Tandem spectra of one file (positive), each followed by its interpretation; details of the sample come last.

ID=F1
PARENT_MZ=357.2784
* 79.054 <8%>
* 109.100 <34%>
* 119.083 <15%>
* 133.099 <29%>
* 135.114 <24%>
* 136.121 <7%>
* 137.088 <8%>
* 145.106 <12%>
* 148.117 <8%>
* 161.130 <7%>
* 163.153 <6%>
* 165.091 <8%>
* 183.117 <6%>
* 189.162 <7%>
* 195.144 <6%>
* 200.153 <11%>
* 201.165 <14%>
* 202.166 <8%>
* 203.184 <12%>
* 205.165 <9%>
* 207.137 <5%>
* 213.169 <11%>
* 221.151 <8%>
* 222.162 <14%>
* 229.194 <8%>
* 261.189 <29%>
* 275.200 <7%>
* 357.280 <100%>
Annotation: By mass alone: 165.091 C10H13O2+, 79.054 C6H7+. RT = 9.8 min

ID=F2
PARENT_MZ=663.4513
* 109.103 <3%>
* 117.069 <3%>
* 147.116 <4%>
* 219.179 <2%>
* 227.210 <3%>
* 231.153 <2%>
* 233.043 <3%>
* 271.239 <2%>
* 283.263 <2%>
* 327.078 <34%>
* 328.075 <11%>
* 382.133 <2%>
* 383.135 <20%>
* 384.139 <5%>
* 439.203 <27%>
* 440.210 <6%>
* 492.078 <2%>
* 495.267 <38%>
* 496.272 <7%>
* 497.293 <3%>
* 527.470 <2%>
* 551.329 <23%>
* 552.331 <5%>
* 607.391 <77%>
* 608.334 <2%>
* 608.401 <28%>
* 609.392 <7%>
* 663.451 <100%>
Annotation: Likely Tris(2,4-di-tert-butylphenyl)phosphate, CC(C)(C)c1ccc(OP(=O)(Oc2ccc(C(C)(C)C)cc2C(C)(C)C)Oc2ccc(C(C)(C)C)cc2C(C)(C)C)c(C(C)(C)C)c1 (C42H63O4P, [M+H]+). Likely class: Organic phosphoric acids and derivatives. RT = 9.8 min.
Ranked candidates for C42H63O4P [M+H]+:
Tris(2,4-di-tert-butylphenyl)phosphate, CC(C)(C)c1ccc(OP(=O)(Oc2ccc(C(C)(C)C)cc2C(C)(C)C)Oc2ccc(C(C)(C)C)cc2C(C)(C)C)c(C(C)(C)C)c1: 79%
not listed: 21%
Annotated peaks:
147.116 C11H15+
327.078 C18H16O4P+
439.203 C26H32O4P+
551.329 C34H48O4P+ (C8H16 lost)
607.391 C38H56O4P+ (C4H8 lost)
663.451 C42H64O4P+ (precursor)

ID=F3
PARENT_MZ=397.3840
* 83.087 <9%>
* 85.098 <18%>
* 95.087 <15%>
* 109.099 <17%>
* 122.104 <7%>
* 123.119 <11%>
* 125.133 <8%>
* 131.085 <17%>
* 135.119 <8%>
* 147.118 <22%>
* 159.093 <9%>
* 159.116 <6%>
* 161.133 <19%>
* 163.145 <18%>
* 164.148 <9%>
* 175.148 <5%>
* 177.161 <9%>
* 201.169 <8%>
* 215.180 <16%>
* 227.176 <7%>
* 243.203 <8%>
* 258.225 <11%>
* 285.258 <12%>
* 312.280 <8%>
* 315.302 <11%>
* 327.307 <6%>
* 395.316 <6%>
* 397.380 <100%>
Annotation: The ion is C29H49+. A better scan would help confirm this. RT = 9.8 min

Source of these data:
Organism: Homo sapiens
Acquired on: maXis
Study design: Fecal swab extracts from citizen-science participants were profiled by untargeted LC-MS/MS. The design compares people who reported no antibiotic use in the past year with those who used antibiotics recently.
Method: RP C18 LC-MS/MS positive, maXis qTOF
Material: feces (swab extract)
Extract: 90% ethanol
Data set: AMG 500 antibiotics 09222016
Accession: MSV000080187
